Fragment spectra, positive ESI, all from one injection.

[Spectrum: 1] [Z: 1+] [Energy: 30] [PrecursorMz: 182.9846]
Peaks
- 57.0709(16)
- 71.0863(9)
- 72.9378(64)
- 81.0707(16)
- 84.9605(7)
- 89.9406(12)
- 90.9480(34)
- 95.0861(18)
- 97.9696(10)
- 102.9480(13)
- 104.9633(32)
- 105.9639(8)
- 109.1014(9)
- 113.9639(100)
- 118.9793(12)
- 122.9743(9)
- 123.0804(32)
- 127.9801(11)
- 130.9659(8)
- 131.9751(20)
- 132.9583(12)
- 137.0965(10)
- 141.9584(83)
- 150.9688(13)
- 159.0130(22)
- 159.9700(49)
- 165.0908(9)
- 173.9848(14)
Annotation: Reads as inorganic or metal-containing ion. Elutes at 16.5 min.

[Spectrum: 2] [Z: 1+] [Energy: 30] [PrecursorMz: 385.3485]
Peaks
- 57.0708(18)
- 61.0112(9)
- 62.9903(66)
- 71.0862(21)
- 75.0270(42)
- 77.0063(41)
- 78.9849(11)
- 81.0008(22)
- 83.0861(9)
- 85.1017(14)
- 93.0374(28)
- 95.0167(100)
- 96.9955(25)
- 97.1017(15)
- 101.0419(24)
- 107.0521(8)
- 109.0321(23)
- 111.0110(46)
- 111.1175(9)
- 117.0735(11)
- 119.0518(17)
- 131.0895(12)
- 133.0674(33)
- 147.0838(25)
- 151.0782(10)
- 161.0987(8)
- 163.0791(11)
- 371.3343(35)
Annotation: Best ion formula, uncertain: C23H46NO3+. What was isolated is the M+1 isotope of that ion. Elutes at 16.5 min.

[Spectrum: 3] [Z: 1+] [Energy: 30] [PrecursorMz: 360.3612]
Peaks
- 57.0709(3) C4H9+
- 58.0660(6) C3H8N+
- 71.0863(3) C5H11+
- 75.0265(3)
- 77.0057(1)
- 81.0707(2) C6H9+
- 83.0862(2) C6H11+
- 85.1018(2) C6H13+
- 91.0543(16) C7H7+
- 93.0377(3)
- 95.0161(5)
- 97.1017(2) C7H13+
- 109.0322(30)
- 111.0111(2)
- 111.1166(1) C8H15+
- 119.0853(27) C9H11+
- 120.0887(2)
- 125.0264(8)
- 133.0674(5)
- 147.0841(3)
- 161.0986(1)
- 163.0774(2)
- 240.2687(5) C16H34N+
- 268.3016(15) C18H38N+
- 269.3050(1)
- 315.2701(1)
- 329.2855(3)
- 360.3651(100) precursor
Annotation: The ion is C25H46N+. Elutes at 16.5 min.

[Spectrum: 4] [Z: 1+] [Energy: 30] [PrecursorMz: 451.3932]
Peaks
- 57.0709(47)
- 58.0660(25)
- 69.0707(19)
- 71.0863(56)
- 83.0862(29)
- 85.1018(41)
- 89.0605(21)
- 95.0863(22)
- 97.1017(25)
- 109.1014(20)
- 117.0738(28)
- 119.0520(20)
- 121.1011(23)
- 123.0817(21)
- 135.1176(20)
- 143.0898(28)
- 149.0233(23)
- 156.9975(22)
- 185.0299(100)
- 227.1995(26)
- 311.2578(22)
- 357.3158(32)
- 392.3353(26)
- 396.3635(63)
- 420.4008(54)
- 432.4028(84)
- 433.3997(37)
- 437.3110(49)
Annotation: By mass alone: 135.1176 C10H15+, 121.1011 C9H13+, 109.1014 C8H13+, 97.1017 C7H13+, 95.0863 C7H11+, 89.0605 C4H9O2+, 85.1018 C6H13+, 83.0862 C6H11+, 71.0863 C5H11+, 69.0707 C5H9+, 58.0660 C3H8N+. No formula scored well. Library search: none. Elutes at 16.7 min.

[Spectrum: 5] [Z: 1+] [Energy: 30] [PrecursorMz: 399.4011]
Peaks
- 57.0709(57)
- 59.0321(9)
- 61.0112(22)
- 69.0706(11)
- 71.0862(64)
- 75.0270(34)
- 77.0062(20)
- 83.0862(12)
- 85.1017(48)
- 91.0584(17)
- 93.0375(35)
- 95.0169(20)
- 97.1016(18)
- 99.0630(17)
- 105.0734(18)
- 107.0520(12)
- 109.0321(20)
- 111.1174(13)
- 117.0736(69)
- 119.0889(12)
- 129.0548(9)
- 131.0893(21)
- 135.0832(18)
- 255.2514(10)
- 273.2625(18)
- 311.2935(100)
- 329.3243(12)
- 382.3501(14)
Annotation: By mass alone: 129.0548 C6H9O3+, 111.1174 C8H15+, 97.1016 C7H13+, 85.1017 C6H13+, 83.0862 C6H11+, 71.0862 C5H11+, 69.0706 C5H9+. No formula scored well. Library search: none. Elutes at 16.9 min.

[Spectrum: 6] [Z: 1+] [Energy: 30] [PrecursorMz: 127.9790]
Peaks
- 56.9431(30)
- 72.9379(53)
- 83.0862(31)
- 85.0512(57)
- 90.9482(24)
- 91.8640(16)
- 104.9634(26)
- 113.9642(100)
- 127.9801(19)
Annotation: Reads as inorganic or metal-containing ion. Elutes at 17.0 min.

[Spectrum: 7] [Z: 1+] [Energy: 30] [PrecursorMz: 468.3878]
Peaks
- 57.0709(23) C4H9+
- 58.0660(19)
- 62.9903(5)
- 71.0863(20) C5H11+
- 75.0265(4)
- 77.0057(13)
- 83.0863(5) C6H11+
- 85.1018(12) C6H13+
- 89.0605(100)
- 93.0369(4)
- 95.0168(12)
- 97.1018(6) C7H13+
- 111.1179(4) C8H15+
- 115.0578(4)
- 117.0737(14)
- 119.0521(4)
- 131.0895(7)
- 133.0864(71)
- 135.0835(6)
- 177.1131(16)
- 281.2659(6)
- 283.1770(15) C12H27O7+
- 299.2761(19)
- 301.2901(4)
- 317.2862(21)
- 318.2908(5)
- 395.2639(5)
- 400.3943(5)
Annotation: C24H54NO7+; most likely C24H50O7 as [M+NH4]+. No structure assigned. Elutes at 17.2 min.
Possible structures for C24H50O7 [M+NH4]+ (probability): Hexaethylene glycol monododecyl ether, CCCCCCCCCCCCOCCOCCOCCOCCOCCOCCO: 0.38; CCCCCCCC(CCCC)OCCOCCOCCOCCOCCOCCO: 0.04; none of these: 0.58

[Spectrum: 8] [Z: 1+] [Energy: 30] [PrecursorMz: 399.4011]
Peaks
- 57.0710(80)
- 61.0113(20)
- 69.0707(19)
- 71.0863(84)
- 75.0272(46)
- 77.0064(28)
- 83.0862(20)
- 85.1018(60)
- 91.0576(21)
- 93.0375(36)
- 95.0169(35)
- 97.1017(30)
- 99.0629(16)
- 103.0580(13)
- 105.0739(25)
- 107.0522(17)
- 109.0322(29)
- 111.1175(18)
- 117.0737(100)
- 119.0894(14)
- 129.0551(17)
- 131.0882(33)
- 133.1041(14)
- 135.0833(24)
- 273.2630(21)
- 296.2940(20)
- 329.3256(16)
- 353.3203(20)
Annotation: By mass alone: 129.0551 C6H9O3+, 111.1175 C8H15+, 97.1017 C7H13+, 85.1018 C6H13+, 83.0862 C6H11+, 71.0863 C5H11+, 69.0707 C5H9+. No formula scored well. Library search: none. Elutes at 17.4 min.

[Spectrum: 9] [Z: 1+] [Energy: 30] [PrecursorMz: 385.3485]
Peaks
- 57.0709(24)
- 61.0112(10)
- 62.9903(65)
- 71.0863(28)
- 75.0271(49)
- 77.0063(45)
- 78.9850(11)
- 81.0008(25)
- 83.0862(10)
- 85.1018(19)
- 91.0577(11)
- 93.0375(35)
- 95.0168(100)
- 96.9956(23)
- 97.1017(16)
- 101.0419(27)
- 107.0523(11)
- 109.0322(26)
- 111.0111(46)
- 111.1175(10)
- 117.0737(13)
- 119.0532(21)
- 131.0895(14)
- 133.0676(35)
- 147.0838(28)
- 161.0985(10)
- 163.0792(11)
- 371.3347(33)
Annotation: By mass alone: 111.1175 C8H15+, 97.1017 C7H13+, 85.1018 C6H13+, 83.0862 C6H11+, 71.0863 C5H11+. No formula scored well. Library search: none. Elutes at 17.4 min.

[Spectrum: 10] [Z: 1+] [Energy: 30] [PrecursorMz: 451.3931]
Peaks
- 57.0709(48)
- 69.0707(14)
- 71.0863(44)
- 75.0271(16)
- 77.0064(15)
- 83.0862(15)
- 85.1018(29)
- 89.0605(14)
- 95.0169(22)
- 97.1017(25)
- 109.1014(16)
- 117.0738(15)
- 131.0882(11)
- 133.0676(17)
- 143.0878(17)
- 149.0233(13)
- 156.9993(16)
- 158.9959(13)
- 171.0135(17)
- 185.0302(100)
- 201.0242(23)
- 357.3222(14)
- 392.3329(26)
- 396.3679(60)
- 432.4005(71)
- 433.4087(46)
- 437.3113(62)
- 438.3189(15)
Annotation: By mass alone: 109.1014 C8H13+, 97.1017 C7H13+, 89.0605 C4H9O2+, 85.1018 C6H13+, 83.0862 C6H11+, 71.0863 C5H11+, 69.0707 C5H9+. No formula scored well. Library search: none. Elutes at 17.4 min.

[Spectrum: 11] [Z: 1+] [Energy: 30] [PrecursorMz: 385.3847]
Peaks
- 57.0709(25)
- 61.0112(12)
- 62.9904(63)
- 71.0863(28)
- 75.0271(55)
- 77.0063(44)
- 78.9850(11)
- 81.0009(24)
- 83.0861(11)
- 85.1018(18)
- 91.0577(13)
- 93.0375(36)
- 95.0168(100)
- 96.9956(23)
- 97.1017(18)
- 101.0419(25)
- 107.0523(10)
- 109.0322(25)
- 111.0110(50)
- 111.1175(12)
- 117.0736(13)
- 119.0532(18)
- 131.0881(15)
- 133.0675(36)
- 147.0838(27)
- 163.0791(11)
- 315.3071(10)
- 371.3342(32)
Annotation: By mass alone: 111.1175 C8H15+, 97.1017 C7H13+, 85.1018 C6H13+, 83.0861 C6H11+, 71.0863 C5H11+. No formula scored well. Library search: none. Elutes at 17.6 min.

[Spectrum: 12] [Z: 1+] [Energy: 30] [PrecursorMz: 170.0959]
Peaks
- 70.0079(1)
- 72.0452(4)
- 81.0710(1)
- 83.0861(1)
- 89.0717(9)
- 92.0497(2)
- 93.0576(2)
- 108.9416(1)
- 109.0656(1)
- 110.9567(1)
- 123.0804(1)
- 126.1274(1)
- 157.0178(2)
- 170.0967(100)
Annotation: The ion is C12H12N+. Elutes at 17.8 min.

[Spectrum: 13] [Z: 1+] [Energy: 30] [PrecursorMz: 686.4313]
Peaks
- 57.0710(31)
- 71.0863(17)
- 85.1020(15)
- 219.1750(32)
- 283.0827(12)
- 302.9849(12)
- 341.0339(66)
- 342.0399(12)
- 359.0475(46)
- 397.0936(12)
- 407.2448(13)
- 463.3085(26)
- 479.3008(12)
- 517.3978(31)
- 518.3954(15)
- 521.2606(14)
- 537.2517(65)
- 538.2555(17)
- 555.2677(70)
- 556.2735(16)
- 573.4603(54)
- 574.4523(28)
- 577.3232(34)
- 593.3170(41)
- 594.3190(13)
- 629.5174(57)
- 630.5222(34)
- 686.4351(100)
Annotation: By mass alone: 85.1020 C6H13+, 71.0863 C5H11+. No formula scored well. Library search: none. Elutes at 17.9 min.

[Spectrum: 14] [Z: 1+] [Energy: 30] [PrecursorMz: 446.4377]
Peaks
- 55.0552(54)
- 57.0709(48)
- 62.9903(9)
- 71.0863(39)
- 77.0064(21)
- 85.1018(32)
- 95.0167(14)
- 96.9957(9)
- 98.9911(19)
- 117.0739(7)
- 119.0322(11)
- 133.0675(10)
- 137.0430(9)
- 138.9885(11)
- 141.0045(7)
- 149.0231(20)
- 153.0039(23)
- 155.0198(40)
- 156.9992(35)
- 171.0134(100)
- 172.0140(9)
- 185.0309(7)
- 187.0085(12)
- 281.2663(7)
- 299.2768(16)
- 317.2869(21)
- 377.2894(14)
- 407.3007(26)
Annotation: By mass alone: 85.1018 C6H13+, 71.0863 C5H11+. No formula scored well. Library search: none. Elutes at 18.2 min.

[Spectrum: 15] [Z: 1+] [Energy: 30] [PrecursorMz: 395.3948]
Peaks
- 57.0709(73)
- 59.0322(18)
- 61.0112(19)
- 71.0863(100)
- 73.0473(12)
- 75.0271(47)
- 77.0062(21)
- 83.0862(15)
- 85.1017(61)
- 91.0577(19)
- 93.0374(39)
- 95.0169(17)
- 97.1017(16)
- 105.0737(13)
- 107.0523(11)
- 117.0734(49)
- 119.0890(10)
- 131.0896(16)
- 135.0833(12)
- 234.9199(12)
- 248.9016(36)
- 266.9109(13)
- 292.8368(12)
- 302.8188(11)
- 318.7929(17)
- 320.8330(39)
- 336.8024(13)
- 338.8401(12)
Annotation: By mass alone: 97.1017 C7H13+, 85.1017 C6H13+, 83.0862 C6H11+, 71.0863 C5H11+. No formula scored well. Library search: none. Elutes at 18.6 min.

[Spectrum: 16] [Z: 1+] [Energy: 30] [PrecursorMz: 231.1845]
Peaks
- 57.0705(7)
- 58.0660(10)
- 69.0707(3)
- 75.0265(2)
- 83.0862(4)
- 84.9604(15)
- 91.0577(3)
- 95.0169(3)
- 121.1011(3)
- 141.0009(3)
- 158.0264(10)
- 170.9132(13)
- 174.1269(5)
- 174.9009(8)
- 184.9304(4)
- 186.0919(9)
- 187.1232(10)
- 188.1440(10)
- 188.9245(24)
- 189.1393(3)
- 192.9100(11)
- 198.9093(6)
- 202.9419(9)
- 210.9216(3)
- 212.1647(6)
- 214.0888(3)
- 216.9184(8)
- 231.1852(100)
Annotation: Mass differences fit C3H6 to 189.1393. By mass alone: 121.1011 C9H13+, 83.0862 C6H11+, 69.0707 C5H9+, 57.0705 C4H9+. No formula scored well. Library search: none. Elutes at 18.6 min.

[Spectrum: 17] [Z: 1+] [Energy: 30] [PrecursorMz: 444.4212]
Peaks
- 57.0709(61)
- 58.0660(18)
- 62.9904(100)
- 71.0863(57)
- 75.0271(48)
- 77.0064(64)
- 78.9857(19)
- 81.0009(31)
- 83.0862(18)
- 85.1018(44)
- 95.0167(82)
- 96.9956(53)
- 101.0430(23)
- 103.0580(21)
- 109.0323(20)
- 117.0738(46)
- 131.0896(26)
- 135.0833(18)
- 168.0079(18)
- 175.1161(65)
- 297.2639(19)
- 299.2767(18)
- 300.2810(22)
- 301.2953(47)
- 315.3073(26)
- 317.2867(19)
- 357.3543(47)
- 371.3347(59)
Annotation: By mass alone: 85.1018 C6H13+, 83.0862 C6H11+, 71.0863 C5H11+, 58.0660 C3H8N+. No formula scored well. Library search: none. Elutes at 18.8 min.

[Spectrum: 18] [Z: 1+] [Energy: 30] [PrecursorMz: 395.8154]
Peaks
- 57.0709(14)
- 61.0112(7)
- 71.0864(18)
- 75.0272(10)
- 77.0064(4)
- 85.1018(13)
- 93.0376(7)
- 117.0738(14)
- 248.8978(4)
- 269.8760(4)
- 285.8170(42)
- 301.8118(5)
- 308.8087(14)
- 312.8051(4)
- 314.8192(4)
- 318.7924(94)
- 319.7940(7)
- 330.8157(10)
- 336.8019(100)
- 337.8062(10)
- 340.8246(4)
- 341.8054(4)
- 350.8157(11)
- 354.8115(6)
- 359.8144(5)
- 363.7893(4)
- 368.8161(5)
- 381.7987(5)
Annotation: Reads as inorganic or metal-containing ion. Elutes at 19.1 min.

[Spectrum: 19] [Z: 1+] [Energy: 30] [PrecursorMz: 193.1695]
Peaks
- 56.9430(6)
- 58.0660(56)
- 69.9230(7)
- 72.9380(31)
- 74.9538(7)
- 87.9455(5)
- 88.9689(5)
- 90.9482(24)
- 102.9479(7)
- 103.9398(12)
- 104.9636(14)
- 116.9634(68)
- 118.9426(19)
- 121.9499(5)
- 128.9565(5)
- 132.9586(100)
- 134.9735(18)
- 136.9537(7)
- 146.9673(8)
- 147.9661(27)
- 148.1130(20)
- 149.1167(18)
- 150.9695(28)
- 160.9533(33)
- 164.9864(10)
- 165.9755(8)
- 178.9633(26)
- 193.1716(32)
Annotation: By mass alone: 148.1130 C10H14N+. No formula scored well. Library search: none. The spectrum may be mixed. Elutes at 19.3 min.

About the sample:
Sample origin: Homo sapiens
Mass spectrometer: Agilent 6545 QTOF
This injection: material: breast cancer cells; genotype: control (empty vector); extract: 80% methanol; strain: MDA-MB-231; chromatography: Reversed phase; Agilent InfityLab Poroshell 120 SB-C18 (100 x 2.1mm, 2.7um)
Data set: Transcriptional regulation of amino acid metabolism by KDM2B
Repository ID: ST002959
